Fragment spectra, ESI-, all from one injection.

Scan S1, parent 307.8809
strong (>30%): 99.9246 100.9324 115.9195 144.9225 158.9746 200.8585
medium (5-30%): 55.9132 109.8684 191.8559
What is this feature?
Reads as inorganic or metal-containing ion. Retention 40.7 min. Energy setting: 21.5.

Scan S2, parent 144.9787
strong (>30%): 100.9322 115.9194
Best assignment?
Reads as inorganic or metal-containing ion. The spectrum may be mixed. Retention 40.7 min. Energy setting: 21.5.

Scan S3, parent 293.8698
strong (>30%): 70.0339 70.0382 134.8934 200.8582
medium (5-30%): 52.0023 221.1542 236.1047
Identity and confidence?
Reads as inorganic or metal-containing ion. This scan alone may not settle the call. Retention 40.7 min. Energy setting: 21.5.

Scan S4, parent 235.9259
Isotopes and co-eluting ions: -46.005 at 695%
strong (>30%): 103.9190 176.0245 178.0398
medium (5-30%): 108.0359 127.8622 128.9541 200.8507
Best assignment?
Reads as inorganic or metal-containing ion. This scan alone may not settle the call. Retention 40.7 min. Energy setting: 21.5.

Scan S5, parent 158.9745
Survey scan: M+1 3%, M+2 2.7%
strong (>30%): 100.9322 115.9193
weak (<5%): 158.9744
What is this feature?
Reads as inorganic or metal-containing ion. Retention 40.7 min. Energy setting: 21.5.

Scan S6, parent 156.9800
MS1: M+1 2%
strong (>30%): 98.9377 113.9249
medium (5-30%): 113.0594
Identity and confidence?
Reads as inorganic or metal-containing ion. Retention 40.7 min. Energy setting: 21.5.

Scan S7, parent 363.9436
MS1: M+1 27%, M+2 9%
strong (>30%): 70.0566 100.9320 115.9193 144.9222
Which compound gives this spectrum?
Reads as inorganic or metal-containing ion. This scan alone may not settle the call. Retention 40.7 min. Energy setting: 21.5.

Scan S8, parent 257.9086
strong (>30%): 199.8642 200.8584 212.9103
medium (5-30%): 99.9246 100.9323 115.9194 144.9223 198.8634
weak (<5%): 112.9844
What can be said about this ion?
Reads as inorganic or metal-containing ion. Retention 40.7 min. Energy setting: 21.5.

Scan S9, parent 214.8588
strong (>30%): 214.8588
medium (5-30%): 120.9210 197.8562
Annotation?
Reads as inorganic or metal-containing ion. This scan alone may not settle the call. The spectrum may be mixed. Retention 40.7 min. Energy setting: 21.5.

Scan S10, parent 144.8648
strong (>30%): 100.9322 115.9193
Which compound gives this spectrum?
Reads as inorganic or metal-containing ion. The spectrum may be mixed. Retention 40.7 min. Energy setting: 21.5.

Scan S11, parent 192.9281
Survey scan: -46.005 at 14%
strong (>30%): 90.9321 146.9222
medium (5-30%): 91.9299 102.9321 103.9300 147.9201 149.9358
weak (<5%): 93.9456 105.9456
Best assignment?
Reads as inorganic or metal-containing ion. Retention 40.7 min. Energy setting: 21.5.

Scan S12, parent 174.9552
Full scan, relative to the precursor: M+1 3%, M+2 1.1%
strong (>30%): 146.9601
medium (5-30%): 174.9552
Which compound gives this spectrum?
Reads as inorganic or metal-containing ion. This scan alone may not settle the call. Retention 40.7 min. Energy setting: 21.5.

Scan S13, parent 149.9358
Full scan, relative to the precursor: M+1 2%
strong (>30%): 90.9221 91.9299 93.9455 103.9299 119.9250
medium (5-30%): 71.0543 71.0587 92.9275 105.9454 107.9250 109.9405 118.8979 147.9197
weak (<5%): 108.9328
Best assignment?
Reads as inorganic or metal-containing ion. Retention 40.7 min. Energy setting: 21.5.

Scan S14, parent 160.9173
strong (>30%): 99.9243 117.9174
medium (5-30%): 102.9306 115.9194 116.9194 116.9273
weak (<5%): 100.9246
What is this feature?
Reads as inorganic or metal-containing ion. The spectrum may be mixed. Retention 40.7 min. Energy setting: 21.5.

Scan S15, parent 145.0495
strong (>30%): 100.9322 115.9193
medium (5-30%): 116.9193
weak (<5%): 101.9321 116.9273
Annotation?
Reads as inorganic or metal-containing ion. The spectrum may be mixed. Retention 40.7 min. Energy setting: 21.5.

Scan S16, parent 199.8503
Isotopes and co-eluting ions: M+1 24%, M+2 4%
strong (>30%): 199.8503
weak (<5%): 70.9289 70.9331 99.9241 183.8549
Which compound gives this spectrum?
Reads as inorganic or metal-containing ion. Retention 40.7 min. Energy setting: 21.5.

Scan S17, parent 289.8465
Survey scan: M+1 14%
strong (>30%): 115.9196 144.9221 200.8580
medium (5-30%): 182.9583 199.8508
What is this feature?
Reads as inorganic or metal-containing ion. Retention 40.8 min. Energy setting: 21.5.

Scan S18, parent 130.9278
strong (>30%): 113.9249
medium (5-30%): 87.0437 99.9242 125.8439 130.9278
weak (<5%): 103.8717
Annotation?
Reads as inorganic or metal-containing ion. Retention 40.8 min. Energy setting: 21.5.

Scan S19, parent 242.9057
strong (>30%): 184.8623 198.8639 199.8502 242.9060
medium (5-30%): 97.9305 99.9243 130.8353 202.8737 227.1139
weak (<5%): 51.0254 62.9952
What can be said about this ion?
Reads as inorganic or metal-containing ion. Retention 40.8 min. Energy setting: 21.5.

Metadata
Organism: Solanum lycopersicum
Acquired on: Thermo Q Exactive Plus Orbitrap
Study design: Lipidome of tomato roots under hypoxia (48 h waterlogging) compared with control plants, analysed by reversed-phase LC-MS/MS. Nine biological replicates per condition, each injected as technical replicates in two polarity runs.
This injection: method: C30 reversed phase, negative mode; extract: isopropanol/chloroform/methanol lipid extraction; strain: Moneymaker; material: roots; treatment: hypoxia (48 h waterlogging)
Title: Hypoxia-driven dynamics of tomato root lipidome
